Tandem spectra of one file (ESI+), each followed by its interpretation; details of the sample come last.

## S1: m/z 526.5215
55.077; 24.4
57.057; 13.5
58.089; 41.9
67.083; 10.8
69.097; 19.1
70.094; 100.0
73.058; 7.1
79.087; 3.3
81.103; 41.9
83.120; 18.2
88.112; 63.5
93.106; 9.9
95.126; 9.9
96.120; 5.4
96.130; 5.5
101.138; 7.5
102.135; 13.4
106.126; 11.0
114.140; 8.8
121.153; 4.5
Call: Composition C33H68NO3+; not identified further. A better scan would help confirm this. Some main peaks are unassigned, so the spectrum may be mixed. RT 3.2 min.

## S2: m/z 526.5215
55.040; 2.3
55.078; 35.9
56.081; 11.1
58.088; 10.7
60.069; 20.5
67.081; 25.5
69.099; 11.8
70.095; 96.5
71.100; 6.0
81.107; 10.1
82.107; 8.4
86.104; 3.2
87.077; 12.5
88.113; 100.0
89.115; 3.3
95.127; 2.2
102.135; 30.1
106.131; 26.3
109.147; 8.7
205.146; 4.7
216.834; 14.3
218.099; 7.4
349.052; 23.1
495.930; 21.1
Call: Composition C33H68NO3+; not identified further. A better scan would help confirm this. Some main peaks are unassigned, so the spectrum may be mixed. RT 3.2 min.

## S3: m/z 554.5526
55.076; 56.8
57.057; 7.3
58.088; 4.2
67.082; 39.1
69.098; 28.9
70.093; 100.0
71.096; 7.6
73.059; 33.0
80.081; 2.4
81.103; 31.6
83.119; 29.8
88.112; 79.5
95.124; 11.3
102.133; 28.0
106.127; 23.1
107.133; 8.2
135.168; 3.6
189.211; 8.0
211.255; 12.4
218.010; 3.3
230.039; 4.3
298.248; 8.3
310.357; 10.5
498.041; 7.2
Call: Tentative composition C35H72NO3+. A better scan would help confirm this. Some main peaks are unassigned, so the spectrum may be mixed. RT 3.2 min.

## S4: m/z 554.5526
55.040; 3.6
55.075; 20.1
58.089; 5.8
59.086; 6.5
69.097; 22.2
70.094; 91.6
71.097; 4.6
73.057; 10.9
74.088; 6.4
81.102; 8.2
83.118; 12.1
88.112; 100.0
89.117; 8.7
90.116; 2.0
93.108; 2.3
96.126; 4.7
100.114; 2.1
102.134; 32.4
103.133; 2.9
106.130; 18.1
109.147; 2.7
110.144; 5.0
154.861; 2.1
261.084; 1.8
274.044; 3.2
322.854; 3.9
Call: Tentative composition C35H72NO3+. A better scan would help confirm this. Some main peaks are unassigned, so the spectrum may be mixed. RT 3.2 min.

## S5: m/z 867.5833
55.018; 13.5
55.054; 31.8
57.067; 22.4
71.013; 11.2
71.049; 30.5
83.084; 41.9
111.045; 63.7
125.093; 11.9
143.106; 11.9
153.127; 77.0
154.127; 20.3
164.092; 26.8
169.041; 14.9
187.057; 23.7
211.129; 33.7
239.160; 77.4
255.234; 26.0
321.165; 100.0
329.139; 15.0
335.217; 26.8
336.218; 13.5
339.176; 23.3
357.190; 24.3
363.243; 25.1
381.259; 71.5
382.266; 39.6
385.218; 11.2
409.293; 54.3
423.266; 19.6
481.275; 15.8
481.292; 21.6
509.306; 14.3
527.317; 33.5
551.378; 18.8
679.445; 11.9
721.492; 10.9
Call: Fragments with one fitting formula: 111.045 C6H7O2+, 83.084 C6H11+, 71.013 C3H3O2+, 55.054 C4H7+, 55.018 C3H3O+. No formula scored well. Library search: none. RT 3.1 min.

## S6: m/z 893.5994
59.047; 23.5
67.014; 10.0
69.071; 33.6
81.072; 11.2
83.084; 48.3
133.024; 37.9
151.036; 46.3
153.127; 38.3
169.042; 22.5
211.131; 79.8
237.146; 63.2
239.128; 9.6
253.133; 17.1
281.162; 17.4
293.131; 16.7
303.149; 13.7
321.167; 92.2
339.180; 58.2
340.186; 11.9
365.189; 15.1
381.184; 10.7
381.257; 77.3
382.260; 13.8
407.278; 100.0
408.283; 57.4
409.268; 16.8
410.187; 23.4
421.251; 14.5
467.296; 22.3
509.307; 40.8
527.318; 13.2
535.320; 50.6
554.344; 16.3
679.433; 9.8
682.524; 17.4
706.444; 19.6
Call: Fragments with one fitting formula: 69.071 C5H9+. No formula scored well. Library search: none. RT 3.1 min.

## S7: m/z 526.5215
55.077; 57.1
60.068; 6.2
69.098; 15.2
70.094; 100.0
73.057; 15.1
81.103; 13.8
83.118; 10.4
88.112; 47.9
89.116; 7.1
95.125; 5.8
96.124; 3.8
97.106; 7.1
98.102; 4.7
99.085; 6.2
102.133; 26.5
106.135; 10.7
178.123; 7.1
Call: Tentative composition C33H68NO3+. A better scan would help confirm this. Some main peaks are unassigned, so the spectrum may be mixed. RT 3.2 min.

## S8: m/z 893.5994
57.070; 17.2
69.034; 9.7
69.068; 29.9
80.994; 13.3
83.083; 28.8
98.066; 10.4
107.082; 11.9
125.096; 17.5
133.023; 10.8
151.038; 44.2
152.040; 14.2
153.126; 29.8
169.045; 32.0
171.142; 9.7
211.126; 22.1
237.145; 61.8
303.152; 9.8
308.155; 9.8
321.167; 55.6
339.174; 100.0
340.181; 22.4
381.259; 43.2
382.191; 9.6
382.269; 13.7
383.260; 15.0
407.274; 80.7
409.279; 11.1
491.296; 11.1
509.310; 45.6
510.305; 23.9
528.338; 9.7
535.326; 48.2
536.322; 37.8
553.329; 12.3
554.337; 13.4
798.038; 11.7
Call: Fragments with one fitting formula: 57.070 C4H9+. No formula scored well. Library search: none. RT 3.1 min.

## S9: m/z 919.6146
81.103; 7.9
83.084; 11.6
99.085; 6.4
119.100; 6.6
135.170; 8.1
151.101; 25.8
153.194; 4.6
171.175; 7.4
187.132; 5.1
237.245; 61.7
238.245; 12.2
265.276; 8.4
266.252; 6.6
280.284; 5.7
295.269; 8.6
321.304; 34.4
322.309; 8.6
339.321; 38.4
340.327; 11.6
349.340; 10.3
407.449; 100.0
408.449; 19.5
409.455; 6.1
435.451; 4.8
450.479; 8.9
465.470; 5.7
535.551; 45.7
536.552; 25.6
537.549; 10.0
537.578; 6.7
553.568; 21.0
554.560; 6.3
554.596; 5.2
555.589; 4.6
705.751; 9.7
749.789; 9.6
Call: Fragments with one fitting formula: 171.175 C11H23O+, 83.084 C6H11+. No formula scored well. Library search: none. RT 3.2 min.

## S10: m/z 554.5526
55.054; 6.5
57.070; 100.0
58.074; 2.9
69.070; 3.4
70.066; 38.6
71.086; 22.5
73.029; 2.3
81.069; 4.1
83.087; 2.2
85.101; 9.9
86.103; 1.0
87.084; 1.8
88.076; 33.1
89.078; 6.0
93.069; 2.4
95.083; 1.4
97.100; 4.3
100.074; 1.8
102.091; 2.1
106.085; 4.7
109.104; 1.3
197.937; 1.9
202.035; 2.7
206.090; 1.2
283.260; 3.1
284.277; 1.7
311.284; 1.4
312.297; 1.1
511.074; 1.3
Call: Tentative composition C35H72NO3+. (p = 0.88). RT 3.2 min.
Assigned peaks: 55.054 C4H7+; 57.070 C4H9+; 71.086 C5H11+; 81.069 C6H9+; 85.101 C6H13+; 97.100 C7H13+

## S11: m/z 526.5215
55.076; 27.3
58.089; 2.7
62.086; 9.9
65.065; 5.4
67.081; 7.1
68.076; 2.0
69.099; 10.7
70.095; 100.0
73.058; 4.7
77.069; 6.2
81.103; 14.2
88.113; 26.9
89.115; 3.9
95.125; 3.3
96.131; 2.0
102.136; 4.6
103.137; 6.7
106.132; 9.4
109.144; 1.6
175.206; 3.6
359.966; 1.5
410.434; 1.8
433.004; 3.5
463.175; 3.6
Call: Composition C33H68NO3+; not identified further. A better scan would help confirm this. Some main peaks are unassigned, so the spectrum may be mixed. RT 3.2 min.

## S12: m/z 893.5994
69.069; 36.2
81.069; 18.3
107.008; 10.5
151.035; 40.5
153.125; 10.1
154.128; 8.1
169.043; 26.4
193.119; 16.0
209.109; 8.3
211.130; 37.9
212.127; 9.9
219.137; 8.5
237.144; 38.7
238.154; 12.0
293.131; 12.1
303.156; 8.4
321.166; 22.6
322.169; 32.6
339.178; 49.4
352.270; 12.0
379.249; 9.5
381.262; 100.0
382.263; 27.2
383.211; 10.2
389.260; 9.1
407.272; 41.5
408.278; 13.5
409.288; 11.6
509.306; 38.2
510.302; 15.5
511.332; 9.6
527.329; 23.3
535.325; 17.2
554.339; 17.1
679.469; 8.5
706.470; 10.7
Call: Fragments with one fitting formula: 69.069 C5H9+. No formula scored well. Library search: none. RT 3.2 min.

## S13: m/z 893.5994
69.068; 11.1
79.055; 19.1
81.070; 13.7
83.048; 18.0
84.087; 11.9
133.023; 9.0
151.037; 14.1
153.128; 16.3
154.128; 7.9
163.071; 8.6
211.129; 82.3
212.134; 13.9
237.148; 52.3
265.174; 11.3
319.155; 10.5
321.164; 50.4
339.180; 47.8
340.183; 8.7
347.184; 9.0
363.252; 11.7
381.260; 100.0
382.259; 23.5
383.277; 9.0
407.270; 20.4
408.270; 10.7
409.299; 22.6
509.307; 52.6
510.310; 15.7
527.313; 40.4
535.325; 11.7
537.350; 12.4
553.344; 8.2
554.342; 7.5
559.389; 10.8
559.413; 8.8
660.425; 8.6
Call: Fragments with one fitting formula: 81.070 C6H9+, 79.055 C6H7+, 69.068 C5H9+. No formula scored well. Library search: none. RT 3.2 min.

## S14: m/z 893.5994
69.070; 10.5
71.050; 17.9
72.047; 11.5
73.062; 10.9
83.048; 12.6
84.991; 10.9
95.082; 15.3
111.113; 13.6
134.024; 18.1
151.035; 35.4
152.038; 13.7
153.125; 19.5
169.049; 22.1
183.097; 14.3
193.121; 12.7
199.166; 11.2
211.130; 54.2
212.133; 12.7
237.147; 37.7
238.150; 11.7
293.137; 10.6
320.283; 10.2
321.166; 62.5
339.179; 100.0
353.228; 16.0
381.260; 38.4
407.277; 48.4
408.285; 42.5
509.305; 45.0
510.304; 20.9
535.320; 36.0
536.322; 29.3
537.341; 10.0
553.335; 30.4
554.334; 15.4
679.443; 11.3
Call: Fragments with one fitting formula: 69.070 C5H9+. No formula scored well. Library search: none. RT 3.1 min.

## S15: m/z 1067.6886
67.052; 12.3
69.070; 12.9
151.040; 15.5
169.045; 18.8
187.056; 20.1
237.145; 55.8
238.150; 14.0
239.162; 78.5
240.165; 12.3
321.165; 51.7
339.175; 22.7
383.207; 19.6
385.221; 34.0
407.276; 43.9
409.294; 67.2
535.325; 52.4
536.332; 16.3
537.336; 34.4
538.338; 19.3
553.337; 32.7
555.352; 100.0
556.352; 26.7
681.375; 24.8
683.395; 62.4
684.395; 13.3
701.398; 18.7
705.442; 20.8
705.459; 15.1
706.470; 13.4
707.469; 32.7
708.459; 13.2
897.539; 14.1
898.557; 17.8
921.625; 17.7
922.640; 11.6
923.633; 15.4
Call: Precursor loses C6H10O4 to 921.625. Fragments with one fitting formula: 69.070 C5H9+. No formula scored well. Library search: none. RT 3.1 min.

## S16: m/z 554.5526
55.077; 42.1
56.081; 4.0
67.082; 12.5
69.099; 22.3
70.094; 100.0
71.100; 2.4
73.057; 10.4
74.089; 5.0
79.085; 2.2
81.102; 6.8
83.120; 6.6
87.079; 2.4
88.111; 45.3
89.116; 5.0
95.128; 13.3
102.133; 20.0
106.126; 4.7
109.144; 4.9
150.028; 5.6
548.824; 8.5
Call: Tentative composition C35H72NO3+. A better scan would help confirm this. Some main peaks are unassigned, so the spectrum may be mixed. RT 3.2 min.

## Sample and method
Organism: Antarctic bacteria
MS platform: Agilent QTOF
Study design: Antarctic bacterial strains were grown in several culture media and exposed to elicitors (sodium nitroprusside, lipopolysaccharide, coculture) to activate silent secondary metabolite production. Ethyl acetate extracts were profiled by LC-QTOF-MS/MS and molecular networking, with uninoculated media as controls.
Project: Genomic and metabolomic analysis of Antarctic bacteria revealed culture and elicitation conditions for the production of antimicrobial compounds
Tags: Metabolome, Antarctic, Bacteria
MassIVE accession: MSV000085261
